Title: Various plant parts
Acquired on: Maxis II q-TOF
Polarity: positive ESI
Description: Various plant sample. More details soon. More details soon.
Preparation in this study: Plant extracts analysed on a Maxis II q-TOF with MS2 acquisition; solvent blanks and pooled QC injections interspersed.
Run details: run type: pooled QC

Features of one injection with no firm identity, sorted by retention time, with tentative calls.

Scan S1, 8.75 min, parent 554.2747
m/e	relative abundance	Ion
105.0338	1382	C7H5O+
161.0606	439	C10H9O2+
207.1194	404
211.1121	586	C15H15O+
225.1273	726	C16H17O+
237.1299	819
239.1083	547	C16H15O2+
239.1454	402	C17H19O+
249.1661	752	C19H21+
253.1239	597	C17H17O2+
267.1756	2350	C19H23O+
268.1791	485
277.1599	2389	C20H21O+
278.1623	531
295.1710	10000	C20H23O2+
296.1740	2218
313.1806	2749	C20H25O3+
314.1844	702
327.1961	504	C21H27O3+
337.1808	1611	C22H25O3+
338.1842	519
355.1909	1990	C22H27O4+ (loss of C9H13NO4)
356.1949	546
417.2036	457	C27H29O4+ (loss of C4H11NO4)
Likely formula C31H36O8 ([M+NH4]+, ion C31H40NO8+). Estimated probability 0.82.

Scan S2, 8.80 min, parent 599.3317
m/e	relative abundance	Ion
105.0367	4272
109.1025	3936	C8H13+
135.0829	2659
163.1529	1351
175.1135	1586
191.1456	1366
192.1157	1278
197.0945	1924	C14H13O+
201.1340	1674
204.1259	1086
207.1267	1630
211.1103	1865	C15H15O+
211.1315	1644	C12H19O3+
215.1386	1190	C10H19N2O3+
225.1283	1234	C16H17O+
225.1587	1293	C12H21N2O2+
237.1735	1498
239.1495	2379	C10H23O6+
243.1341	1527	C11H19N2O4+
253.1213	1909	C17H17O2+
253.1928	3494
267.1695	1146	C14H23N2O3+
270.1944	1938
271.1731	1086
271.2064	3716	C19H27O+
281.1902	10000	C20H25O+
293.1600	1116	C13H25O7+
299.2047	7271
300.2039	1381
313.2129	1190
331.1899	4434	C20H27O4+
341.2123	2335
355.2005	1219	C21H27N2O3+
359.2250	2041
523.2653	3362	C31H39O7+ (loss of C2H8N2O)
559.2231	1425
Tentative composition C33H47N2O8+. This ion alone may not settle the call. Estimated probability 0.87.

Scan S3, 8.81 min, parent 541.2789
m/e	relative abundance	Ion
105.0331	2266	C7H5O+
107.0477	941	C7H7O+
109.1012	922	C8H13+
133.1031	613
135.1179	768	C10H15+
163.1169	586
165.1681	613
173.1367	748
175.1152	831
175.1494	1017	C13H19+
191.1448	847	C13H19O+
193.1655	811
199.1518	629
211.1498	731	C16H19+
219.1405	1313
225.1643	1395	C17H21+
229.0881	591	C14H13O3+
239.1431	614	C17H19O+
241.1597	646	C17H21O+
253.1966	1295	C19H25+
271.2071	2021	C19H27O+
272.2115	693
281.1924	4519
282.1964	743
295.1705	1177	C20H23O2+
296.1783	611
299.2009	10000	C20H27O2+
300.2044	1821
313.1811	791	C20H25O3+
317.2137	2031	C20H29O3+
357.1881	1001	C18H29O7+ (loss of C13H12O)
359.2214	833	C22H31O4+ (loss of C9H10O4)
393.2417	2258	C26H33O3+ (loss of C5H8O5)
394.2454	916
421.2387	1543	C27H33O4+ (loss of C4H8O4)
481.2592	814	C29H37O6+ (loss of C2H4O2)
Likely formula C31H40O8 ([M+H]+, ion C31H41O8+). Estimated probability 0.84.

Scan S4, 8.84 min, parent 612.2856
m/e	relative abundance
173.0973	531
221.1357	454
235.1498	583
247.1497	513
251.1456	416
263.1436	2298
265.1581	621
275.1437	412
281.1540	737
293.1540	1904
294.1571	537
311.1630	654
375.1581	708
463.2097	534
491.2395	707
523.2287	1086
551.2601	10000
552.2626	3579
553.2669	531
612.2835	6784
Likely formula C32H44O10 ([M+Na]+, ion C32H44NaO10+). The selected precursor is its M+1 isotope peak. Estimated probability 0.91.

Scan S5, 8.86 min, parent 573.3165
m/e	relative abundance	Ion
83.0443	1453
85.0693	2450
97.0620	1965
105.8995	1794
112.0247	1709	CH6NO5+
127.9717	1852
134.0649	1453
146.0200	2166
158.1080	1824
159.0841	3647
169.1034	1880
171.1128	1482	C8H15N2O2+
184.0190	1653
217.1183	1595	C9H17N2O4+
219.1118	1709	C12H15N2O2+
219.1412	1738
227.2006	1909	C14H27O2+
239.1551	2708	C16H19N2+
241.1281	1653	C9H21O7+
246.1391	1510
247.1506	1852	C12H23O5+
267.1715	2336
275.1422	2478	C20H19O+
277.1640	3589	C13H25O6+
279.1442	1824	C12H23O7+
293.1581	3191	C13H25O7+
295.1717	10000
296.1719	3105	C12H26NO7+
299.2012	7095	C20H27O2+
300.2109	2678
311.1675	4443	C13H27O8+
312.1754	2678	C23H22N+
313.1909	5098
315.1949	1738	C20H27O3+
440.3750	1965
571.2830	1510
Tentative composition C31H45N2O8+. This ion alone may not settle the call. Estimated probability 0.66.

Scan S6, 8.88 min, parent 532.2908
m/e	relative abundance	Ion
83.0492	432	C5H7O+
161.0613	450	C10H9O2+
225.1288	549	C16H17O+
237.1293	782	C17H17O+
239.1078	471	C16H15O2+
249.1655	540	C19H21+
253.1242	488	C17H17O2+
267.1762	2034	C19H23O+
268.1790	435
277.1605	2277	C20H21O+
278.1635	546
295.1712	10000
296.1736	2522
313.1809	2546	C20H25O3+
314.1842	562
327.1964	423	C21H27O3+
337.1805	1769	C22H25O3+ (loss of C7H17NO5)
338.1836	458
355.1911	2025	C22H27O4+ (loss of C7H15NO4)
356.1942	452
395.2241	448
Likely formula C29H38O8 ([M+NH4]+, ion C29H42NO8+). A better scan would help confirm this. Estimated probability 0.87.

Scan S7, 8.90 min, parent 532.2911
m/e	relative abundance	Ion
83.0490	444	C5H7O+
225.1293	495	C16H17O+
237.1295	656	C17H17O+
239.1089	465	C16H15O2+
249.1661	500	C19H21+
253.1239	519	C17H17O2+
267.1759	1843	C19H23O+
277.1606	2128	C20H21O+
278.1639	469
295.1717	10000
296.1747	2194
313.1816	2253
314.1841	502
327.1957	418	C21H27O3+
337.1813	1744
338.1843	459
355.1919	1942	C22H27O4+ (loss of C7H15NO4)
356.1951	493
395.2217	453	C25H31O4+ (loss of C4H11NO4)
Likely formula C29H38O8 ([M+NH4]+, ion C29H42NO8+). Likely class: Prenol lipids. A better scan would help confirm this. Estimated probability 0.87.

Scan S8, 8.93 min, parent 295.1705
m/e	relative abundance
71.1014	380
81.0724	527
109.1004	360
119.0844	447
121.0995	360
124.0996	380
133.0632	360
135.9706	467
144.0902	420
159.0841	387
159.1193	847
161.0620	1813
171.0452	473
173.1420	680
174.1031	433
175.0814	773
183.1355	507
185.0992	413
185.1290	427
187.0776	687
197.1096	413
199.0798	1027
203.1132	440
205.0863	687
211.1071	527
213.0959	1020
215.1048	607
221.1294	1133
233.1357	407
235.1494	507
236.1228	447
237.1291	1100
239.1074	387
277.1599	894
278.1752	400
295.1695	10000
Ion formula C20H23O2+; adduct and structure open. A better scan would help confirm this.

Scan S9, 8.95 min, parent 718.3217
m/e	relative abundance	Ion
105.0327	923	C7H5O+
124.0398	7583	C6H6NO2+
133.1016	462	C10H13+
135.1153	575	C10H15+
157.1024	456	C12H13+
171.1196	565
173.1325	661	C13H17+
195.1203	588	C8H19O5+
209.1343	872	C16H17+
223.1478	627	C17H19+
237.1678	602	C11H25O5+
251.1839	2427	C12H27O5+
261.1653	690	C20H21+
269.1927	1649
279.1746	10000	C20H23O+
280.1812	2583
293.1977	632
297.1849	4187	C20H25O2+
298.1866	909
315.1957	609	C20H27O3+
339.1966	1107	C22H27O3+
353.2106	1257	C23H29O3+
354.2136	569
392.2235	475
402.2080	1328
403.2102	531
410.2358	704
413.2343	1909
414.2346	607	C17H36NO10+
420.2193	1429
480.2347	525	C28H34NO6+
536.2620	3184
537.2643	1172
554.2791	998
596.2874	906	C33H42NO9+ (loss of C7H6O2)
718.3169	4351	C40H48NO11+ (precursor)
Likely formula C40H47NO11 ([M+H]+, ion C40H48NO11+). Estimated probability 0.84.

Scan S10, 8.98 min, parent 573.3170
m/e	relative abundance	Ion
107.0503	512	C7H7O+
120.0561	473
156.0200	493
159.0791	453	C11H11O+
161.0614	1064
175.0758	703	C11H11O2+
187.0782	684
201.0901	749	C13H13O2+
203.8930	473
211.0771	572	C14H11O2+
225.0659	480	C13H9N2O2+
237.1399	1346	C16H17N2+
249.1641	578	C19H21+
251.1168	703	C16H15N2O+
265.1634	848	C12H25O6+
267.1731	1577	C19H23O+
273.1168	1150
275.1599	657	C12H23N2O5+
277.1530	2457	C15H21N2O3+
277.1908	1019	C16H25N2O2+
278.1652	447
294.1534	927	C12H24NO7+
295.1687	10000	C20H23O2+
296.1700	841
311.1732	1768	C19H23N2O2+
312.1705	605
313.1807	2595	C20H25O3+
313.2165	473	C21H29O2+
314.1885	1045	C23H24N+
337.1737	756	C17H25N2O5+
355.1835	1465	C17H27N2O6+
356.2000	598
372.1215	532
415.2037	591	C19H31N2O8+ (loss of C12H14)
513.3401	762
573.3141	8101	C31H45N2O8+ (precursor)
Tentative composition C31H45N2O8+. This ion alone may not settle the call. Estimated probability 0.89.

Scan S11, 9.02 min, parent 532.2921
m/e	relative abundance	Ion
83.0492	526	C5H7O+
225.1285	472	C16H17O+
237.1286	752	C17H17O+
239.1078	475	C16H15O2+
249.1646	446	C19H21+
253.1241	549	C17H17O2+
267.1759	1971	C19H23O+
268.1784	413
277.1604	2063	C20H21O+
278.1632	536
295.1711	10000
296.1741	2450
313.1806	2457	C20H25O3+
314.1843	508
327.1956	444	C21H27O3+
337.1811	1827
338.1833	526
355.1906	2097	C22H27O4+ (loss of C7H15NO4)
356.1938	436
395.2219	477	C25H31O4+ (loss of C4H11NO4)
Likely formula C29H38O8 ([M+NH4]+, ion C29H42NO8+). A better scan would help confirm this. Estimated probability 0.87.

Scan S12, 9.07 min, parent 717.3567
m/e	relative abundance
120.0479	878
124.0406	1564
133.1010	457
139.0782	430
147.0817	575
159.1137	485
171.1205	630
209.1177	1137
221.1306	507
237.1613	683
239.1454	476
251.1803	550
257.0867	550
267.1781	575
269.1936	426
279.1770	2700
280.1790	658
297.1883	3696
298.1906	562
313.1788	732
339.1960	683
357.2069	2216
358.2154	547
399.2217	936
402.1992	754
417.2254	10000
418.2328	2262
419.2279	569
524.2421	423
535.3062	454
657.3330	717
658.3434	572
No formula scored well. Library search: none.

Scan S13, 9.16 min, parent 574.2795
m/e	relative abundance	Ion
105.0333	1586	C7H5O+
107.0858	459	C8H11+
123.0812	460	C8H11O+
135.0827	414
161.0976	434	C11H13O+
163.1117	531	C11H15O+
173.0990	1085
191.1094	1176
199.1110	444	C14H15O+
209.1313	585	C16H17+
211.1155	482	C8H19O6+
217.1277	634
225.1284	858	C16H17O+
227.1439	468	C16H19O+
229.1255	1024
237.1308	432	C10H21O6+
243.1424	414
249.1665	1420	C12H25O5+
250.1662	433	C11H24NO5+
253.1170	549
253.1597	444	C18H21O+
255.1389	586	C17H19O2+
267.1751	2693	C19H23O+
268.1801	925
277.1599	2140	C20H21O+
285.1856	1154	C19H25O2+
295.1699	10000	C20H23O2+
296.1746	2013
313.1811	7910	C20H25O3+
314.1882	953	C23H24N+
399.2010	504
417.2031	2671	C27H29O4+ (loss of C7H11NO3)
418.2147	459
Tentatively Ingenol 3,20-dibenzoate, CC1=CC23C(=O)C(C=C(COC(=O)c4ccccc4)C(O)C2(O)C1OC(=O)c1ccccc1)C1C(CC3C)C1(C)C or a related isomer (C34H36O7, [M+NH4]+). Estimated probability 0.50.
Ranked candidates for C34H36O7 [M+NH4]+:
  Ingenol 3,20-dibenzoate, CC1=CC23C(=O)C(C=C(COC(=O)c4ccccc4)C(O)C2(O)C1OC(=O)c1ccccc1)C1C(CC3C)C1(C)C, p=11%
  other, p=89%

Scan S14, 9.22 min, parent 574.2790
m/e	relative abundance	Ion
105.0345	2830	C7H5O+
107.0865	696	C8H11+
123.0463	426
135.0844	659
149.0968	478	C10H13O+
161.0956	445	C11H13O+
163.1079	745
173.0974	776	C12H13O+
187.1121	417	C13H15O+
191.1071	878	C12H15O2+
192.1115	404
195.1170	405	C15H15+
197.1335	527	C15H17+
201.0923	462	C13H13O2+
201.1317	414
203.1071	500	C13H15O2+
211.1133	916	C15H15O+
225.1293	966	C16H17O+
229.1279	468
237.1328	549	C10H21O6+
239.1779	512	C18H23+
249.1669	1357	C12H25O5+
253.1238	789	C17H17O2+
255.1409	647	C10H23O7+
267.1750	2937	C19H23O+
268.1812	967
269.1891	462	C19H25O+
271.1338	499	C17H19O3+
277.1590	2108	C20H21O+
285.1897	1011
295.1707	10000	C20H23O2+
296.1744	2119
313.1814	7632	C20H25O3+
314.1834	2032
417.2048	2302	C27H29O4+ (loss of C7H11NO3)
418.2089	613
Tentatively Ingenol 3,20-dibenzoate, CC1=CC23C(=O)C(C=C(COC(=O)c4ccccc4)C(O)C2(O)C1OC(=O)c1ccccc1)C1C(CC3C)C1(C)C or a related isomer (C34H36O7, [M+NH4]+). Likely class: Prenol lipids. Estimated probability 0.50.
Ranked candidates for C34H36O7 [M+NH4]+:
  Ingenol 3,20-dibenzoate, CC1=CC23C(=O)C(C=C(COC(=O)c4ccccc4)C(O)C2(O)C1OC(=O)c1ccccc1)C1C(CC3C)C1(C)C, p=11%
  other, p=89%

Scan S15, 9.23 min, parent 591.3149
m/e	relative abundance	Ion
133.1021	2539	C10H13+
165.0936	598
175.1150	665
181.1017	740	C14H13+
195.1190	1554
197.0992	451
209.1333	616	C16H17+
211.1123	706	C15H15O+
223.1505	552
225.1301	753
225.1638	793	C17H21+
235.1477	527	C18H19+
237.1656	1925	C18H21+
238.1674	549
249.1659	884	C19H21+
251.1455	419
252.1506	633
253.1246	784	C17H17O2+
253.1607	3894	C18H21O+
254.1646	613
265.1604	1742	C19H21O+
267.1754	4233	C19H23O+
268.1793	847
277.1603	1866	C20H21O+
285.1865	1069	C19H25O2+
295.1696	10000	C20H23O2+
296.1730	1554
311.1646	515	C20H23O3+
313.1802	1780	C20H25O3+
327.1993	635	C14H31O8+
355.1900	1398	C22H27O4+
356.1891	467
383.2229	849
401.2318	753	C24H33O5+ (loss of C8H14O5)
443.2413	1006	C26H35O6+ (loss of C6H12O4)
503.2603	930	C28H39O8+ (loss of C4H8O2)
Likely formula C32H46O10 ([M+H]+, ion C32H47O10+). Estimated probability 0.88.

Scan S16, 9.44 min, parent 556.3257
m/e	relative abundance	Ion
107.0499	1637	C7H7O+
149.0974	2479	C10H13O+
171.1172	564	C13H15+
173.0971	404	C12H13O+
175.0781	562
197.1342	448	C15H17+
211.1148	740	C8H19O6+
225.1311	1076	C9H21O6+
227.1095	1812	C8H19O7+
237.1303	555	C10H21O6+
239.1119	739	C9H19O7+
239.1430	430	C17H19O+
239.1828	878
249.1627	732	C19H21+
253.1236	665	C17H17O2+
255.1402	477	C17H19O2+
267.1768	6196
268.1791	1163
277.1611	1537
285.1883	528
295.1720	10000
296.1762	2500
313.1811	3574	C20H25O3+
314.1842	822
373.2031	602	C22H29O5+ (loss of C10H17NO2)
495.3519	469
Tentative composition C32H46NO7+. This ion alone may not settle the call. Estimated probability 0.60.
